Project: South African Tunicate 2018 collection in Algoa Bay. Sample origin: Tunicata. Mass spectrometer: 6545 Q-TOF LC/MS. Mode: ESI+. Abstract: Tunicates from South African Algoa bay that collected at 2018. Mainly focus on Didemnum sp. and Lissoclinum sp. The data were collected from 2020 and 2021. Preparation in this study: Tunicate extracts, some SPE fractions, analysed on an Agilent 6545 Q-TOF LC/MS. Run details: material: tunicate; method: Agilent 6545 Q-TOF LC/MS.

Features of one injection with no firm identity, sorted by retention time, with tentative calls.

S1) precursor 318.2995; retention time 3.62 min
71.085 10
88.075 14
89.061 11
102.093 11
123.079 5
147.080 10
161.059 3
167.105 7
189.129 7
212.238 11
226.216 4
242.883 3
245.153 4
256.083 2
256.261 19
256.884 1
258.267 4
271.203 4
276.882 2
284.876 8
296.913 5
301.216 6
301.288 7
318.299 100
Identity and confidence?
The ion is C18H40NO3+. A better scan would help confirm this.

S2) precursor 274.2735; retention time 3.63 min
57.069 11 C4H9+
59.049 10 C3H7O+
70.066 23 C4H8N+
71.085 8 C5H11+
85.101 3 C6H13+
87.043 14
88.075 13 C4H10NO+
106.086 6 C4H12NO2+
107.092 5
156.133 10
159.078 10
173.028 5
181.896 6
190.928 4
196.880 1
202.913 7
212.236 27 C14H30N+ (C2H6O2 lost)
213.239 12
230.244 5
244.870 1
249.228 1
256.178 2
256.263 15 C16H34NO+ (H2O lost)
257.887 4
274.273 100 C16H36NO2+ precursor
Best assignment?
[M+H]+ of C16H35NO2; a weak lead is Lauryldiethanolamine, CCCCCCCCCCCCN(CCO)CCO or something close to it. Confidence 0.56.
Candidates, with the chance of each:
  Lauryldiethanolamine, CCCCCCCCCCCCN(CCO)CCO as [M+H]+ 0.56
  Palmitic acid, CCCCCCCCCCCCCCCC(=O)O as [M+NH4]+ 0.07
  other 0.37

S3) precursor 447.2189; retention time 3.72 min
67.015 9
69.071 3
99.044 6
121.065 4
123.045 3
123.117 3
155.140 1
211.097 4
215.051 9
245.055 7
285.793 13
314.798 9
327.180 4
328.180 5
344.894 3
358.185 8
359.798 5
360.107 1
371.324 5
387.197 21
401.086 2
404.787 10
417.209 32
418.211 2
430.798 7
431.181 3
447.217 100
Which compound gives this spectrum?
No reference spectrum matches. Formula: undetermined. Mass differences fit CH2O to 417.209, C2H4O2 to 387.197. Fragments with one fitting formula: 123.117 C9H15+, 69.071 C5H9+.

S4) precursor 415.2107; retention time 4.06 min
59.050 8 C3H7O+
83.048 5 C5H7O+
87.043 8
89.057 9
119.085 100 C9H11+
120.087 13
123.046 6
124.050 3
132.101 10
135.077 6
144.078 10
311.293 8
355.840 4
359.102 5
359.171 4
387.193 4
398.202 7
398.856 10
What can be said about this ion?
Likely formula C24H30O6 ([M+H]+, ion C24H31O6+). Confidence 0.71.

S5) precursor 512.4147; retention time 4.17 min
57.070 11 C4H9+
71.086 30 C5H11+
73.064 9 C4H9O+
89.059 100 C4H9O2+
90.063 13
99.114 12
112.120 5
117.091 13 C6H13O2+
133.085 58 C6H13O3+
165.053 8
177.110 17
178.111 4
181.085 7 C10H13O3+
213.223 10
222.140 3
239.146 9
253.102 5
257.247 10 C16H33O2+
266.168 4
327.200 9 C14H31O8+
328.200 10
329.212 6
355.126 3
363.311 4
364.121 8
369.324 3
371.231 7
451.747 4
455.032 9
467.730 6
495.386 36 C26H55O8+ (NH3 lost)
496.396 4
Best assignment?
[M+NH4]+ of C26H54O8; a weak lead is Dodecylheptaglycol, CCCCCCCCCCCCOCCOCCOCCOCCOCCOCCOCCO or something close to it. Likely class: Organooxygen compounds. Confidence 0.59.
Candidates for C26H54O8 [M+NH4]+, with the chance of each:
  Dodecylheptaglycol, CCCCCCCCCCCCOCCOCCOCCOCCOCCOCCOCCO 0.59
  other 0.41

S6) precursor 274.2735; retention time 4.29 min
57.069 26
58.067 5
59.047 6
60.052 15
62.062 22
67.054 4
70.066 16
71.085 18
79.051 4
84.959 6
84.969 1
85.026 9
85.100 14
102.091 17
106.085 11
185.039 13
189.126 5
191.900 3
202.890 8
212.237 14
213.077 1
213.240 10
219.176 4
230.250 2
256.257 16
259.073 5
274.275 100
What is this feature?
[M+H]+ of C16H35NO2; a weak lead is Lauryldiethanolamine, CCCCCCCCCCCCN(CCO)CCO or something close to it.

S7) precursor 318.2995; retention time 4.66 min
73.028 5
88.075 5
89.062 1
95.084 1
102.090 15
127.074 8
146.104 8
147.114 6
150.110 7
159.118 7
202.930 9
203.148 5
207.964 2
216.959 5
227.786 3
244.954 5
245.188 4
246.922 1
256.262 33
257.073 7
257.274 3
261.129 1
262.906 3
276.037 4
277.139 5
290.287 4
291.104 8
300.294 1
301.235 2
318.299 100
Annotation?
Tentative composition C18H40NO3+.

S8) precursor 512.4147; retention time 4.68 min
55.055 23
57.070 25 C4H9+
67.053 18
72.089 15
85.101 29 C6H13+
89.060 100 C4H9O2+
90.065 13
97.102 24 C7H13+
99.116 17
111.116 36 C8H15+
113.131 17
117.090 26 C6H13O2+
118.094 12
119.083 8
133.085 91 C6H13O3+
151.099 7
177.114 22 C11H15NO+•
178.111 21
178.212 15
184.074 22 C9H12O4+•
222.144 7
257.245 22
258.252 19
301.280 11
310.197 20
327.173 8
327.199 43
328.205 13
390.332 13
407.333 14
432.281 7
439.081 8
444.832 15
495.385 26
496.396 9
512.419 22 C26H58NO8+ precursor
Annotation?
Tentative composition C26H58NO8+. Likely class: Organooxygen compounds. Confidence 0.81.

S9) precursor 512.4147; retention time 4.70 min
57.069 100 C4H9+
89.059 48 C4H9O2+
167.014 19
What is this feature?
Likely formula C26H54O8 ([M+NH4]+, ion C26H58NO8+). A better scan would help confirm this. Confidence 0.76.
Candidates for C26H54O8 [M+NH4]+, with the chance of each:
  Dodecylheptaglycol, CCCCCCCCCCCCOCCOCCOCCOCCOCCOCCOCCO 0.39
  CCCCCCCC(CCCC)OCCOCCOCCOCCOCCOCCOCCO 0.03
  CCCCCCOCCOCCOCCOCCOCCOCCOCCOCCCCCC 0.03
  other 0.55

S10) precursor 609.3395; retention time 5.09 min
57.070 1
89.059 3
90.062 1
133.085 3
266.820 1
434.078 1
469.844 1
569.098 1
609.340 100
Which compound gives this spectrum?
Tentative composition C34H50NaO8+. A better scan would help confirm this.

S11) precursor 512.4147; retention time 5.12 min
57.071 47
64.977 11
71.085 19 C5H11+
73.064 10 C4H9O+
85.103 12
87.044 11 C4H7O2+
89.060 100 C4H9O2+
90.062 23
100.112 13
103.076 9
114.138 10
117.091 6 C6H13O2+
133.086 45 C6H13O3+
134.091 6
177.113 4
179.127 13 C8H19O4+
227.071 11
239.086 9
239.147 11
240.227 10
257.246 15 C16H33O2+
258.250 7
265.166 5
288.945 7
297.131 15
301.276 7
302.273 10
327.200 11 C14H31O8+
328.201 14
359.233 4
466.128 5
475.140 7
495.387 19 C26H55O8+ (NH3 lost)
495.855 4
496.391 6
512.416 6 C26H58NO8+ precursor
What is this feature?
[M+NH4]+ of C26H54O8; a weak lead is Dodecylheptaglycol, CCCCCCCCCCCCOCCOCCOCCOCCOCCOCCOCCO or something close to it. Likely class: Organooxygen compounds. Confidence 0.57.
Candidates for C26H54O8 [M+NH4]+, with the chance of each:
  Dodecylheptaglycol, CCCCCCCCCCCCOCCOCCOCCOCCOCCOCCOCCO 0.57
  other 0.43

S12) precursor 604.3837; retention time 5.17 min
87.044 14 C4H7O2+
121.063 3
177.127 17 C12H17O+ (*Cc1cc(C)c(O)c(C(C)(C)C)c1)
207.101 66 C12H15O3+
208.104 9
263.164 100 C16H23O3+ (*CCOC(=O)CCc1cc(C)c(O)c(C(C)(C)C)c1)
264.167 18
475.232 15 C26H35O8+
476.235 4
604.377 4
Which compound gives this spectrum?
[M+NH4]+ of C34H50O8, probably Cc1cc(CCC(=O)OCCOCCOCCOC(=O)CCc2cc(C)c(O)c(C(C)(C)C)c2)cc(C(C)(C)C)c1O. Likely class: Benzene and substituted derivatives. Confidence 0.74.
Candidates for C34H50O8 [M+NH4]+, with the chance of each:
  Cc1cc(CCC(=O)OCCOCCOCCOC(=O)CCc2cc(C)c(O)c(C(C)(C)C)c2)cc(C(C)(C)C)c1O 0.74
  Cc1cc(O)c(C(C)(C)C)cc1CCC(=O)OCCOCCOCCOC(=O)CCc1cc(C(C)(C)C)c(O)cc1C 0.05
  other 0.21

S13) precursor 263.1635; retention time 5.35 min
53.037 5
55.055 8 C4H7+
56.057 6
57.071 14 C4H9+
65.038 16 C5H5+
66.041 14
67.055 10 C5H7+
72.936 10
77.039 39 C6H5+
79.054 100 C6H7+
80.058 7
87.044 10 C4H7O2+
91.053 77 C7H7+
93.071 5
95.047 9
96.057 14
103.054 23 C8H7+
104.061 10
105.070 90 C8H9+
108.053 9
115.052 10
117.070 50 C9H9+
118.077 6
129.065 6
130.074 8
131.049 13 C9H7O+
131.085 16 C10H11+
132.059 6
133.065 3
133.101 7 C10H13+
145.064 16 C10H9O+
146.071 34
147.080 14 C10H11O+
148.087 4
161.095 27
162.103 5
Best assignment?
Likely formula C16H22O3 ([M+H]+, ion C16H23O3+). Confidence 0.82.

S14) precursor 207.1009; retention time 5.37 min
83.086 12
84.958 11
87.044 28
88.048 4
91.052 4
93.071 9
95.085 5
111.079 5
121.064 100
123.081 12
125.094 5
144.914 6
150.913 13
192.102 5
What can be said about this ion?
The ion is C12H15O3+. A better scan would help confirm this.

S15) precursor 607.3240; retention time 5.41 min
53.039 12 C4H5+
57.070 25 C4H9+
73.029 100 C3H5O2+
73.063 45
87.044 46 C4H7O2+
88.046 43
89.057 23
96.017 15
121.065 71 C8H9O+
122.069 35
123.043 42
161.060 12 C10H9O2+
163.103 22
164.074 17
168.080 33
177.128 46 C12H17O+
178.129 62
220.139 28
223.111 38 C16H15O+
262.152 5
279.274 22
388.147 10
417.182 10
607.316 7
Identity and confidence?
Likely formula C34H48O8 ([M+Na]+, ion C34H48NaO8+). Another ion of the same compound would help confirm this. Confidence 0.85.

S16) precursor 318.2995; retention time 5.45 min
57.070 8 C4H9+
70.066 18 C4H8N+
88.076 13 C4H10NO+
89.060 8
89.079 9
98.084 7
114.073 8
163.111 8
189.129 4
212.211 2
212.236 7 C14H30N+
226.213 3
245.855 3
248.876 4
253.149 6
255.210 2
256.262 65 C16H34NO+ (C2H6O2 lost)
257.268 9
272.929 4
282.880 5
284.876 3
287.135 3
300.289 12 C18H38NO2+ (H2O lost)
302.172 9
318.299 100 C18H40NO3+ precursor
Best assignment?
Tentative composition C18H40NO3+. Confidence 0.86.
